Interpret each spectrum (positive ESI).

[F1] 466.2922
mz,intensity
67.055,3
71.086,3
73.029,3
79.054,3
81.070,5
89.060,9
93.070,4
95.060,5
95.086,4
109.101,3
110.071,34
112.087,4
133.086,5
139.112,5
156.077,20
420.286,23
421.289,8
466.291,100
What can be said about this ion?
Ion formula probably C24H40N3O6+. Confidence 0.64. Retention time: 3.2 min.
Peak formulas, by exact mass: 67.055 C5H7+; 71.086 C5H11+; 73.029 C3H5O2+; 79.054 C6H7+; 81.070 C6H9+; 93.070 C7H9+; 95.060 C5H7N2+; 95.086 C7H11+; 109.101 C8H13+; 110.071 C5H8N3+; 112.087 C5H10N3+; 139.112 C9H15O+; 156.077 C6H10N3O2+; 420.286 C23H38N3O4+; 466.291 C24H40N3O6+ precursor

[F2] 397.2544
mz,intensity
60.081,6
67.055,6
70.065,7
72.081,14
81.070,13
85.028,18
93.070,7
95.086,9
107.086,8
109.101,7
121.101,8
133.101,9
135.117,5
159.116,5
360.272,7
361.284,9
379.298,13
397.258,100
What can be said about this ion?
Small ions: 159.116 C12H15+, 135.117 C10H15+, 133.101 C10H13+, 121.101 C9H13+, 109.101 C8H13+, 107.086 C8H11+, 95.086 C7H11+, 93.070 C7H9+, 85.028 C4H5O2+, 81.070 C6H9+, 72.081 C4H10N+, 70.065 C4H8N+, 67.055 C5H7+, 60.081 C3H10N+. Commonly read as 85.028 (the acylcarnitine marker), 70.065 (proline immonium), though other structures fit. Retention time: 3.1 min.

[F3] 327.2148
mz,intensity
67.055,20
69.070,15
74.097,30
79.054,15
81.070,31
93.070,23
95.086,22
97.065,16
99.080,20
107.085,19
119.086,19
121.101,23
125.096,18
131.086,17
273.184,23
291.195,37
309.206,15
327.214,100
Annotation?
Mass differences fit H2O to 309.206, 2 H2O to 291.195, 3 H2O to 273.184. Small ions: 131.086 C10H11+, 125.096 C8H13O+, 121.101 C9H13+, 119.086 C9H11+, 107.085 C8H11+, 95.086 C7H11+, 93.070 C7H9+, 81.070 C6H9+, 79.054 C6H7+, 74.097 C4H12N+, 69.070 C5H9+, 67.055 C5H7+. Retention time: 3.0 min.

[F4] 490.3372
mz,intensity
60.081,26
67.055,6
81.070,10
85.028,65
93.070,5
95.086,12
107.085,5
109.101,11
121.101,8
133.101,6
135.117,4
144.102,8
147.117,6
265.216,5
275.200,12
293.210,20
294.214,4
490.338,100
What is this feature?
A weak lead: CAR 18:1;O4, C25H47NO8, [M+H]+. Confidence 0.87. Retention time: 3.2 min.
Peak formulas, by exact mass: 60.081 C3H10N+; 67.055 C5H7+; 81.070 C6H9+; 85.028 C4H5O2+; 93.070 C7H9+; 95.086 C7H11+; 107.085 C8H11+; 109.101 C8H13+; 121.101 C9H13+; 133.101 C10H13+; 135.117 C10H15+; 144.102 C7H14NO2+; 147.117 C11H15+; 265.216 C17H29O2+; 490.338 C25H48NO8+ precursor

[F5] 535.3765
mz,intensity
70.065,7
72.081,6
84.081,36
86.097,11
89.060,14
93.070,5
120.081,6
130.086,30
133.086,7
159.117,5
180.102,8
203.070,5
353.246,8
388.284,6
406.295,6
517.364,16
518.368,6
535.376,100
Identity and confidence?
Ranked ion formulas (unconfirmed): C27H55N2O6S+ 0.82; C30H51N2O6+ 0.15. The first would be C27H54N2O6S as [M+H]+. Assuming C27H55N2O6S+: assigned ions: 517.364 C27H53N2O5S+, 406.295 C24H40NO4+, 388.284 C24H38NO3+, 353.246 C16H37N2O4S+, 203.070 C12H11O3+, 180.102 C10H14NO2+, 159.117 C12H15+, 130.086 C6H12NO2+, 120.081 C8H10N+, 93.070 C7H9+, 86.097 C5H12N+, 84.081 C5H10N+, 72.081 C4H10N+, 70.065 C4H8N+. Retention time: 3.0 min.

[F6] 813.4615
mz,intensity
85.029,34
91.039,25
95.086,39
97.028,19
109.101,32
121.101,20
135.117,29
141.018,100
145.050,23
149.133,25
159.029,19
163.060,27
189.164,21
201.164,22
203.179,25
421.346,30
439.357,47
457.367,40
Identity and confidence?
[M+H]+ of C42H68O15; a weak lead is Kudzusaponin SA1, CC1(C)CC2C3=CCC4C5(C)CCC(OC6OC(C(=O)O)C(O)C(O)C6OC6OC(CO)C(O)C(O)C6O)C(C)(CO)C5CCC4(C)C3(C)CCC2(C)C(O)C1O or something close to it. Confidence 0.52. Retention time: 3.2 min.
Peak formulas, by exact mass: 85.029 C4H5O2+; 91.039 C3H7O3+; 95.086 C7H11+; 97.028 C5H5O2+; 109.101 C8H13+; 121.101 C9H13+; 135.117 C10H15+; 141.018 C6H5O4+; 145.050 C6H9O4+; 149.133 C11H17+; 159.029 C6H7O5+; 163.060 C6H11O5+; 189.164 C14H21+; 201.164 C15H21+; 203.179 C15H23+; 421.346 C30H45O+; 439.357 C30H47O2+; 457.367 C30H49O3+
Chance of each structure for C42H68O15 [M+H]+: Kudzusaponin SA1, CC1(C)CC2C3=CCC4C5(C)CCC(OC6OC(C(=O)O)C(O)C(O)C6OC6OC(CO)C(O)C(O)C6O)C(C)(CO)C5CCC4(C)C3(C)CCC2(C)C(O)C1O, p=0.09; CC1(CO)CCC2(CO)C(O)CC3(C)C(=CCC4C5(C)CCC(OC6OC(C(=O)O)C(O)C(OC7OC(CO)C(O)C(O)C7O)C6O)C(C)(C)C5CCC43C)C2C1, p=0.05; other, p=0.86

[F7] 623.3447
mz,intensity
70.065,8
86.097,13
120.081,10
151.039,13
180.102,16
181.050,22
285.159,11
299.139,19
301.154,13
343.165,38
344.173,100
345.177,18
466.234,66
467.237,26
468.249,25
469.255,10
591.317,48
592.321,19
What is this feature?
Ion formula probably C34H47N4O7+. A better scan would help confirm this. Confidence 0.73. Retention time: 3.2 min.
Peak formulas, by exact mass: 70.065 C4H8N+; 86.097 C5H12N+; 120.081 C8H10N+; 151.039 C8H7O3+; 180.102 C10H14NO2+; 181.050 C9H9O4+; 285.159 C17H21N2O2+; 299.139 C17H19N2O3+; 301.154 C17H21N2O3+; 343.165 C19H23N2O4+; 344.173 C19H24N2O4+•; 466.234 C26H32N3O5+; 468.249 C26H34N3O5+; 591.317 C33H43N4O6+

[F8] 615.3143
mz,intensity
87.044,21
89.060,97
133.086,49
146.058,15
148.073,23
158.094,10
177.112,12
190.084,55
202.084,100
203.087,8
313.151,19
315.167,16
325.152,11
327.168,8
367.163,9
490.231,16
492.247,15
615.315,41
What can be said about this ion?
[M+Na]+ of C33H44N4O6; best candidate, uncertain: Urobilinogen, CCC1=C(C)C(Cc2[nH]c(Cc3[nH]c(CC4NC(=O)C(C)=C4CC)c(C)c3CCC(=O)O)c(CCC(=O)O)c2C)NC1=O. A better scan would help confirm this. Confidence 0.57. Retention time: 3.2 min.
Peak formulas, by exact mass: 87.044 C4H7O2+; 146.058 C7H9NNaO+; 148.073 C7H11NNaO+; 158.094 C9H13NNa+; 190.084 C9H13NNaO2+; 202.084 C10H13NNaO2+; 490.231 C26H33N3NaO5+; 615.315 C33H44N4NaO6+ precursor
Chance of each structure for C33H44N4O6 [M+Na]+: Urobilinogen, CCC1=C(C)C(Cc2[nH]c(Cc3[nH]c(CC4NC(=O)C(C)=C4CC)c(C)c3CCC(=O)O)c(CCC(=O)O)c2C)NC1=O, p=0.57; CCC1=C(C)C(Cc2[nH]c(Cc3[nH]c(CC4NC(=O)C(CC)=C4C)c(C)c3CCC(=O)O)c(CCC(=O)O)c2C)NC1=O, p=0.03; other, p=0.40

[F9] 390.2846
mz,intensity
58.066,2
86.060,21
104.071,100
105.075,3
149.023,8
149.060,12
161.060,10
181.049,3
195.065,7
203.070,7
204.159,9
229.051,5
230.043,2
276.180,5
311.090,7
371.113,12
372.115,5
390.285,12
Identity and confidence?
Ranked ion formulas (unconfirmed): C20H40NO6+ 0.47. Small ions: 104.071 C4H10NO2+, 86.060 C4H8NO+. Retention time: 3.2 min.

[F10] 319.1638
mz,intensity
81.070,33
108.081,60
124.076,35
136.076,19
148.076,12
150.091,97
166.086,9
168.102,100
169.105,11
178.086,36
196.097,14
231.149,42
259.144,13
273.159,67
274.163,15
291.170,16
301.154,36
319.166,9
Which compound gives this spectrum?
Ion C17H23N2O4+, likely [M+H]+ of C17H22N2O4; structure open. Confidence 0.71. Retention time: 3.0 min.
Peak formulas, by exact mass: 81.070 C6H9+; 108.081 C7H10N+; 124.076 C7H10NO+; 136.076 C8H10NO+; 148.076 C9H10NO+; 150.091 C9H12NO+; 166.086 C9H12NO2+; 168.102 C9H14NO2+; 178.086 C10H12NO2+; 196.097 C10H14NO3+; 231.149 C14H19N2O+; 259.144 C15H19N2O2+; 273.159 C16H21N2O2+; 291.170 C16H23N2O3+; 301.154 C17H21N2O3+; 319.166 C17H23N2O4+ precursor

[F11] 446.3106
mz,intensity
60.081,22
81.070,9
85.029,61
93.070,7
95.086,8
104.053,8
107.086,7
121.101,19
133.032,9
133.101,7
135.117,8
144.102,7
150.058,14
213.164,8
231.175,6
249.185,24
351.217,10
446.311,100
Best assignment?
A weak lead: CAR 16:1;O3, C23H43NO7, [M+H]+. Confidence 0.86. Retention time: 3.2 min.
Peak formulas, by exact mass: 60.081 C3H10N+; 81.070 C6H9+; 85.029 C4H5O2+; 93.070 C7H9+; 95.086 C7H11+; 107.086 C8H11+; 121.101 C9H13+; 133.101 C10H13+; 135.117 C10H15+; 144.102 C7H14NO2+; 213.164 C16H21+; 231.175 C16H23O+; 351.217 C20H31O5+; 446.311 C23H44NO7+ precursor

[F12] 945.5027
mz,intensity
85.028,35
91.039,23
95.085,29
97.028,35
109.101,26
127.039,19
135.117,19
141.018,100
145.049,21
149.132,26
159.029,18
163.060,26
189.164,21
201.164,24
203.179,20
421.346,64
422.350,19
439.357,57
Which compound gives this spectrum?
Ion C47H77O19+, likely [M+H]+ of C47H76O19; structure open. Confidence 0.99. Retention time: 3.2 min.
Peak formulas, by exact mass: 85.028 C4H5O2+; 91.039 C3H7O3+; 95.085 C7H11+; 97.028 C5H5O2+; 109.101 C8H13+; 127.039 C6H7O3+; 135.117 C10H15+; 141.018 C6H5O4+; 145.049 C6H9O4+; 149.132 C11H17+; 159.029 C6H7O5+; 163.060 C6H11O5+; 189.164 C14H21+; 201.164 C15H21+; 203.179 C15H23+; 421.346 C30H45O+; 439.357 C30H47O2+
Chance of each structure for C47H76O19 [M+H]+: Kudzusaponin SA2, CC1(C)CC2C3=CCC4C5(C)CCC(OC6OC(C(=O)O)C(O)C(O)C6OC6OC(CO)C(O)C(O)C6O)C(C)(CO)C5CCC4(C)C3(C)CCC2(C)C(OC2OCC(O)C(O)C2O)C1O, p=0.15; other, p=0.85

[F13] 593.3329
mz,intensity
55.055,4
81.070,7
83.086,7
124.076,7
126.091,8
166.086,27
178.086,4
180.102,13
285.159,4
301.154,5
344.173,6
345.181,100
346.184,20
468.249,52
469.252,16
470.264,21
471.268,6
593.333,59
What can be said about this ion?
[M+H]+ of C33H44N4O6; best candidate, uncertain: Urobilinogen, CCC1=C(C)C(Cc2[nH]c(Cc3[nH]c(CC4NC(=O)C(C)=C4CC)c(C)c3CCC(=O)O)c(CCC(=O)O)c2C)NC1=O. Confidence 0.57. Retention time: 3.2 min.
Peak formulas, by exact mass: 55.055 C4H7+; 81.070 C6H9+; 83.086 C6H11+; 124.076 C7H10NO+; 126.091 C7H12NO+; 166.086 C9H12NO2+; 180.102 C10H14NO2+; 285.159 C17H21N2O2+; 301.154 C17H21N2O3+; 345.181 C19H25N2O4+; 468.249 C26H34N3O5+; 470.264 C26H36N3O5+; 593.333 C33H45N4O6+ precursor
Chance of each structure for C33H44N4O6 [M+H]+: Urobilinogen, CCC1=C(C)C(Cc2[nH]c(Cc3[nH]c(CC4NC(=O)C(C)=C4CC)c(C)c3CCC(=O)O)c(CCC(=O)O)c2C)NC1=O, p=0.57; CCC=C(C)C(Cc1[nH]c(C=C2N=C(CC3NC(=O)C(C)=C3CC)C(C)=C2CCC(=O)O)c(CCC(=O)O)c1C)NC=O, p=0.04; CCC1=C(C)C(Cc2[nH]c(Cc3[nH]c(CC4NC(=O)C(CC)=C4C)c(C)c3CCC(=O)O)c(CCC(=O)O)c2C)NC1=O, p=0.04; other, p=0.35

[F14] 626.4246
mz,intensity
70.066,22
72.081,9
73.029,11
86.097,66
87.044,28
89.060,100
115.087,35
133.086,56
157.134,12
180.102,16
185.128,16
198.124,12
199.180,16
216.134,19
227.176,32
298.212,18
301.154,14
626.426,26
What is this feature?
Ion formula probably C30H56N7O7+. A better scan would help confirm this. Confidence 0.68. Retention time: 3.3 min.
Peak formulas, by exact mass: 70.066 C4H8N+; 72.081 C4H10N+; 73.029 C3H5O2+; 86.097 C5H12N+; 87.044 C4H7O2+; 115.087 C5H11N2O+; 157.134 C8H17N2O+; 180.102 C10H14NO2+; 185.128 C9H17N2O2+; 198.124 C9H16N3O2+; 199.180 C11H23N2O+; 216.134 C9H18N3O3+; 227.176 C12H23N2O2+; 298.212 C15H28N3O3+; 301.154 C17H21N2O3+; 626.426 C30H56N7O7+ precursor

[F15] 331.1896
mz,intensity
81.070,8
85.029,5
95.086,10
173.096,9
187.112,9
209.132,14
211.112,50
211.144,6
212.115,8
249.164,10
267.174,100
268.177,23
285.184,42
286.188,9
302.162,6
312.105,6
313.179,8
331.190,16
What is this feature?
[M+H]+ of C20H26O4; a weak lead is 15-Hydroxy-7-oxodehydroabietic acid, CC(C)(O)c1ccc2c(c1)C(=O)CC1C(C)(C(=O)O)CCCC21C or something close to it. Confidence 0.67. Retention time: 3.2 min.
Peak formulas, by exact mass: 81.070 C6H9+; 85.029 C4H5O2+; 95.086 C7H11+; 173.096 C12H13O+; 187.112 C13H15O+; 209.132 C16H17+; 211.112 C15H15O+; 249.164 C19H21+; 267.174 C19H23O+; 285.184 C19H25O2+; 313.179 C20H25O3+; 331.190 C20H27O4+ precursor
Chance of each structure for C20H26O4 [M+H]+: 15-Hydroxy-7-oxodehydroabietic acid, CC(C)(O)c1ccc2c(c1)C(=O)CC1C(C)(C(=O)O)CCCC21C, p=0.24; C=C(CO)c1ccc2c(c1)C(O)CC1C(C)(C(=O)O)CCCC21C, p=0.12; other, p=0.64

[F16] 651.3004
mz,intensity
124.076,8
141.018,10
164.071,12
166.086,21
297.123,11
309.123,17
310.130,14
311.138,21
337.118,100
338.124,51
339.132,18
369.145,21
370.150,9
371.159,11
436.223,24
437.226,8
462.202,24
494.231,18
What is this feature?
Small ions: 124.076 C7H10NO+. Retention time: 3.2 min.

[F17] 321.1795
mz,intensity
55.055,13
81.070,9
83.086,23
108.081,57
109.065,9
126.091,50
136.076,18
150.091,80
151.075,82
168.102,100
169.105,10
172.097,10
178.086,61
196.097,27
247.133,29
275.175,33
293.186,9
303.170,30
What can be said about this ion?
Ion C17H25N2O4+, likely [M+H]+ of C17H24N2O4; structure open. Confidence 0.89. Retention time: 3.1 min.
Peak formulas, by exact mass: 55.055 C4H7+; 81.070 C6H9+; 83.086 C6H11+; 108.081 C7H10N+; 109.065 C7H9O+; 126.091 C7H12NO+; 136.076 C8H10NO+; 150.091 C9H12NO+; 151.075 C9H11O2+; 168.102 C9H14NO2+; 172.097 C8H14NO3+; 178.086 C10H12NO2+; 196.097 C10H14NO3+; 247.133 C15H19O3+; 275.175 C16H23N2O2+; 293.186 C16H25N2O3+; 303.170 C17H23N2O3+

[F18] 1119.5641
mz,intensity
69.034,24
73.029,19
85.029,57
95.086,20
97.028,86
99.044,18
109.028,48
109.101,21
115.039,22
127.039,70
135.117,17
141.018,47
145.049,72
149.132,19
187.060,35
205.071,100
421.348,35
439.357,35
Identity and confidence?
Ion formula probably C54H87O24+. Another ion of the same compound would help confirm this. Confidence 0.71. Retention time: 3.2 min.
Peak formulas, by exact mass: 69.034 C4H5O+; 73.029 C3H5O2+; 85.029 C4H5O2+; 95.086 C7H11+; 97.028 C5H5O2+; 99.044 C5H7O2+; 109.028 C6H5O2+; 109.101 C8H13+; 115.039 C5H7O3+; 127.039 C6H7O3+; 135.117 C10H15+; 141.018 C6H5O4+; 145.049 C6H9O4+; 149.132 C11H17+; 187.060 C8H11O5+; 205.071 C8H13O6+; 421.348 C30H45O+; 439.357 C30H47O2+

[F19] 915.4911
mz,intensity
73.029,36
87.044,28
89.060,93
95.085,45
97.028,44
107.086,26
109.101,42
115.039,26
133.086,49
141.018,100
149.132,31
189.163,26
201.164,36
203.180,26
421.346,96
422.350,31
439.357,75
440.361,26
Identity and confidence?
Small ions: 149.132 C11H17+, 115.039 C5H7O3+, 109.101 C8H13+, 107.086 C8H11+, 97.028 C5H5O2+, 95.085 C7H11+, 89.060 C4H9O2+, 87.044 C4H7O2+, 73.029 C3H5O2+. Commonly read as 89.060 (polyethylene glycol unit), though other structures fit. Retention time: 3.2 min.

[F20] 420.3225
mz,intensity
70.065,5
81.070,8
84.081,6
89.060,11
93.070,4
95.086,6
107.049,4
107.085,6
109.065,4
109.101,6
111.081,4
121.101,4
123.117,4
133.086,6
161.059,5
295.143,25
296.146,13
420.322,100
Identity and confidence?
Small ions: 123.117 C9H15+, 121.101 C9H13+, 111.081 C7H11O+, 109.101 C8H13+, 109.065 C7H9O+, 107.085 C8H11+, 95.086 C7H11+, 93.070 C7H9+, 89.060 C4H9O2+, 84.081 C5H10N+, 81.070 C6H9+, 70.065 C4H8N+. Commonly read as 89.060 (polyethylene glycol unit), 84.081 (lysine or pipecolate immonium), 70.065 (proline immonium), though other structures fit. Retention time: 3.1 min.

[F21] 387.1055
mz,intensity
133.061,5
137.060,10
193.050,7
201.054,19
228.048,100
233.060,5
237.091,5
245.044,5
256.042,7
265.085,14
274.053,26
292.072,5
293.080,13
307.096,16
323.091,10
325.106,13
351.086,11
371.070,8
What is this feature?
Ion formula C20H19O8+; adduct and structure open. Much of the strong signal is not assigned to this ion. Retention time: 3.2 min.

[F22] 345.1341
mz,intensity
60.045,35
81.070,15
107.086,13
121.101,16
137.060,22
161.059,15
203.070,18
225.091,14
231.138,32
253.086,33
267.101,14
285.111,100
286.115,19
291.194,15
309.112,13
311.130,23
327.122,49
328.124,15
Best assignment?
Ion formula probably C19H21O6+. A better scan would help confirm this. Confidence 0.85. Retention time: 3.0 min.
Peak formulas, by exact mass: 81.070 C6H9+; 107.086 C8H11+; 121.101 C9H13+; 137.060 C8H9O2+; 161.059 C10H9O2+; 203.070 C12H11O3+; 225.091 C15H13O2+; 231.138 C15H19O2+; 253.086 C16H13O3+; 267.101 C17H15O3+; 285.111 C17H17O4+; 309.112 C19H17O4+; 327.122 C19H19O5+

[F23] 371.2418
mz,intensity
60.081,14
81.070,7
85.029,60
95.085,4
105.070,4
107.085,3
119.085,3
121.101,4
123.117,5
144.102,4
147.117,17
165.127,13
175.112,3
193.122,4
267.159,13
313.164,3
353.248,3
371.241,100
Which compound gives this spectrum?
Ion formula probably C20H35O6+. Another ion of the same compound would help confirm this. Confidence 0.86. Retention time: 3.1 min.
Peak formulas, by exact mass: 81.070 C6H9+; 85.029 C4H5O2+; 95.085 C7H11+; 105.070 C8H9+; 107.085 C8H11+; 119.085 C9H11+; 121.101 C9H13+; 123.117 C9H15+; 147.117 C11H15+; 165.127 C11H17O+; 175.112 C12H15O+; 193.122 C12H17O2+; 267.159 C15H23O4+; 313.164 C16H25O6+; 371.241 C20H35O6+ precursor

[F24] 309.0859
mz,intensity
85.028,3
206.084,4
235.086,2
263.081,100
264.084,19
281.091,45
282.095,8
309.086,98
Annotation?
[M+H]+ of C17H12N2O4, probably Flazin, O=C(O)c1cc2c([nH]c3ccccc32)c(-c2ccc(CO)o2)n1. Confidence 0.75. Retention time: 3.2 min.
Peak formulas, by exact mass: 263.081 C16H11N2O2+; 281.091 C16H13N2O3+; 309.086 C17H13N2O4+ precursor
Chance of each structure for C17H12N2O4 [M+H]+: Flazin, O=C(O)c1cc2c([nH]c3ccccc32)c(-c2ccc(CO)o2)n1, p=0.75; other, p=0.25

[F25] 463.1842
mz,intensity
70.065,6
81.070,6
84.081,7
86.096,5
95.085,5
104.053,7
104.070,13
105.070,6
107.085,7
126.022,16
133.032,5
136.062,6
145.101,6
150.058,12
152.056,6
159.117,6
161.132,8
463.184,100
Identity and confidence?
[M+Na]+ of C24H28N2O6; best candidate, uncertain: Diferuloyl putrescine, COc1cc(C=CC(=O)NCCCCNC(=O)C=Cc2ccc(O)c(OC)c2)ccc1O. A better scan would help confirm this. Confidence 0.61. Retention time: 3.2 min.
Peak formulas, by exact mass: 70.065 C4H8N+; 81.070 C6H9+; 84.081 C5H10N+; 86.096 C5H12N+; 95.085 C7H11+; 104.070 C4H10NO2+; 105.070 C8H9+; 107.085 C8H11+; 145.101 C11H13+; 152.056 C4H10NO5+; 159.117 C12H15+; 161.132 C12H17+; 463.184 C24H28N2NaO6+ precursor
Chance of each structure for C24H28N2O6 [M+Na]+: Diferuloyl putrescine, COc1cc(C=CC(=O)NCCCCNC(=O)C=Cc2ccc(O)c(OC)c2)ccc1O, p=0.61; COc1ccc(C=CC(=O)NCCCCNC(=O)C=Cc2ccc(OC)c(O)c2)cc1O, p=0.04; other, p=0.35

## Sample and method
Organism or sample type: Mus musculus
Instrument: Q Exactive
Study design: Untargeted metabolomics of mice exposed to sleep disruption.
Preparation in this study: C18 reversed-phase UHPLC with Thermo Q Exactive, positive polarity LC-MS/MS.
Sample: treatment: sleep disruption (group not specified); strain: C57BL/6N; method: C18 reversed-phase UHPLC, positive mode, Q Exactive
Data set: ONR MouseStudy
